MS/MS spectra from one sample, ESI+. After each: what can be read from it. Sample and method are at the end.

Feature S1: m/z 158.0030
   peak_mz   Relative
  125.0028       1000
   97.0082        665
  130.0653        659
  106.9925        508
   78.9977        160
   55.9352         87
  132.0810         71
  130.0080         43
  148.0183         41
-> No formula scored well. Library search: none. RT 4.6 min.

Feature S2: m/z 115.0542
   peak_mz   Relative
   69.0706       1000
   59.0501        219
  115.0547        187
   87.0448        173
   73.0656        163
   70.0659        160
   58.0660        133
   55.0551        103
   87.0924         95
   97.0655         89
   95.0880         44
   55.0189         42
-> No formula scored well. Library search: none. RT 4.6 min.

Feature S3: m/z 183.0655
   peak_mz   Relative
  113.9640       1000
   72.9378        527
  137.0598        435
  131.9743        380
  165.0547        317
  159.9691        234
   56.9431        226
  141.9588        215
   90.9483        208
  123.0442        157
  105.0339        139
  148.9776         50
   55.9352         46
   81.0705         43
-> Ion C9H11O4+, likely [M+H]+ of C9H10O4; structure open. Much of the strong signal is not assigned to this ion. RT 4.5 min.

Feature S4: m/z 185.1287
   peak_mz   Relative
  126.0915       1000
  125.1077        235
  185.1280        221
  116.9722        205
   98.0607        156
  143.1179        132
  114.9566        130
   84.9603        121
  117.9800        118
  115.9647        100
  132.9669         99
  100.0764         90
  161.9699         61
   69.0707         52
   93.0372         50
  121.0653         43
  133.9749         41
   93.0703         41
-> [M+H]+ of C9H16N2O2; best candidate, uncertain: N-[3-(2-oxopyrrolidin-1-yl)propyl]acetamide, CC(=O)NCCCN1CCCC1=O. (p = 0.66). RT 4.5 min.
Chance of each structure for C9H16N2O2 [M+H]+: N-[3-(2-oxopyrrolidin-1-yl)propyl]acetamide, CC(=O)NCCCN1CCCC1=O, p=0.66; not listed, p=0.34
Fragment ions: m/z 69.0707 C5H9+; m/z 93.0703 C7H9+ loss of C2H8N2O2; m/z 98.0607 C5H8NO+ loss of C4H9NO; m/z 100.0764 C5H10NO+ loss of C4H7NO; m/z 121.0653 C8H9O+ loss of CH8N2O; m/z 125.1077 C7H13N2+ loss of C2H4O2; m/z 126.0915 C7H12NO+ loss of C2H5NO; m/z 143.1179 C7H15N2O+ loss of C2H2O; m/z 185.1280 precursor

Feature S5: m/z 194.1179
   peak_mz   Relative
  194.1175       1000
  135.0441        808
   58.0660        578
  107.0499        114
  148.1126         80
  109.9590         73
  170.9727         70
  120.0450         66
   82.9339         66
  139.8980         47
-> [M]+ of C11H16NO2; best candidate, uncertain: (4-carboxyphenyl)methyl-trimethylazanium, C[N+](C)(C)Cc1ccc(C(=O)O)cc1. (p = 0.56). RT 4.6 min.
Chance of each structure for C11H16NO2 [M]+: (4-carboxyphenyl)methyl-trimethylazanium, C[N+](C)(C)Cc1ccc(C(=O)O)cc1, p=0.56; (3-carboxyphenyl)methyl-trimethylazanium, C[N+](C)(C)Cc1cccc(C(=O)O)c1, p=0.06; not listed, p=0.38
Fragment ions: m/z 58.0660 C3H8N+; m/z 107.0499 C7H7O+ loss of C4H9NO; m/z 120.0450 C7H6NO+ loss of C4H10O; m/z 135.0441 C8H7O2+ loss of C3H9N; m/z 148.1126 C10H14N+ loss of CH2O2; m/z 194.1175 precursor

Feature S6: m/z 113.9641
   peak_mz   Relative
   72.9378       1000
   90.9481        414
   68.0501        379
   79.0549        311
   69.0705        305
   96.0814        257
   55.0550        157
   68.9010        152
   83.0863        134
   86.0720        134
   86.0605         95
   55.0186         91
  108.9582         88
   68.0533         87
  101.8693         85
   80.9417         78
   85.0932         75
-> Probably not a sample metabolite as such: iron adduct ion, FeC2H4NO+. (p = 0.97). RT 4.6 min.

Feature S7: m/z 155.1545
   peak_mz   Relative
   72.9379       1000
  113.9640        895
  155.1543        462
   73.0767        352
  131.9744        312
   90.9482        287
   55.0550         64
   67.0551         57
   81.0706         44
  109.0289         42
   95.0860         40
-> Composition C9H19N2+; not identified further. This scan alone may not settle the call. Much of the strong signal is not assigned to this ion. RT 4.7 min.

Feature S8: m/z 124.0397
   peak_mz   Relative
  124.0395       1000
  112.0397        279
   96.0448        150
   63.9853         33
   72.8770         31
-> Best ion formula, uncertain: C6H6NO2+. (p = 0.55). RT 4.7 min.
Chance of each structure for C6H5NO2 [M+H]+: Picolinic acid, O=C(O)c1ccccn1, p=0.18; not listed, p=0.82
Fragment ions: m/z 96.0448 C5H6NO+ loss of CO; m/z 124.0395 precursor

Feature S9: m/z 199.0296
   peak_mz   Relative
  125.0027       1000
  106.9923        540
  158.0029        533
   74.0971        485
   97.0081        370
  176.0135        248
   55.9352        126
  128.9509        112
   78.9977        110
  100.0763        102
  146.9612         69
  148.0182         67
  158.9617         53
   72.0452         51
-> By mass alone: 72.0452 C3H6NO+. No formula scored well. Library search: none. RT 4.8 min.

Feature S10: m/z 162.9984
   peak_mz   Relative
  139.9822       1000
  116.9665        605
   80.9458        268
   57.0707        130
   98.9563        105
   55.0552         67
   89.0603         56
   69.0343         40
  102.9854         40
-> Likely inorganic or metal-containing ion. (p = 0.80). RT 4.6 min.

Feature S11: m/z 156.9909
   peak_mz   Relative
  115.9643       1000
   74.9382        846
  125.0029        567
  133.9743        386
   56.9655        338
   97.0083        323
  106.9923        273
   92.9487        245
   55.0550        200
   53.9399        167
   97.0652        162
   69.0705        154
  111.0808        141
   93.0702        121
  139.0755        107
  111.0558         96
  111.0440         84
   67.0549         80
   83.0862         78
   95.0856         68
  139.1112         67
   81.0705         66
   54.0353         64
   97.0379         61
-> Likely inorganic or metal-containing ion. This scan alone may not settle the call. (p = 0.78). RT 4.5 min.

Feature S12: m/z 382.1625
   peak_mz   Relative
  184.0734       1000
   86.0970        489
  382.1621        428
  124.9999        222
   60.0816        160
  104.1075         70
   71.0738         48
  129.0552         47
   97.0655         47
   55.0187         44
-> Best ion formula, uncertain: C15H29NO8P+. (p = 0.75). RT 4.5 min.
Fragment ions: m/z 55.0187 C3H3O+; m/z 60.0816 C3H10N+; m/z 86.0970 C5H12N+; m/z 97.0655 C6H9O+; m/z 104.1075 C5H14NO+; m/z 124.9999 C2H6O4P+; m/z 129.0552 C6H9O3+; m/z 184.0734 C5H15NO4P+; m/z 382.1621 precursor

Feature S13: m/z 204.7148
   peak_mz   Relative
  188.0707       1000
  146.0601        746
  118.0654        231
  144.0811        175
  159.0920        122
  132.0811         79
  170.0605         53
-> No formula scored well. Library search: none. RT 4.6 min.

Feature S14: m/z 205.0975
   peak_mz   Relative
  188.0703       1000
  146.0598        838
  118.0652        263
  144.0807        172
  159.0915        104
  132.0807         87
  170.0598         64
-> Ion C11H13N2O2+, likely [M+H]+ of C11H12N2O2; structure open. This scan alone may not settle the call. (p = 0.81). RT 4.6 min.
Fragment ions: m/z 118.0652 C8H8N+ loss of C3H5NO2; m/z 132.0807 C9H10N+ loss of C2H3NO2; m/z 144.0807 C10H10N+ loss of CH3NO2; m/z 146.0598 C9H8NO+ loss of C2H5NO; m/z 159.0915 C10H11N2+ loss of CH2O2; m/z 170.0598 C11H8NO+ loss of H2O + NH3

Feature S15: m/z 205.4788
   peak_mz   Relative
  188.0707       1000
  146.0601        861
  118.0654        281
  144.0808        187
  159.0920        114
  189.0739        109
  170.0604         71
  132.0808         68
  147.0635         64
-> No formula scored well. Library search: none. RT 4.6 min.

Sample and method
Source: Mus musculus domesticus
MS platform: Q Exactive
Study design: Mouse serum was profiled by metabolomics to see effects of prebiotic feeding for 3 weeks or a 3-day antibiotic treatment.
Material: serum
Dataset: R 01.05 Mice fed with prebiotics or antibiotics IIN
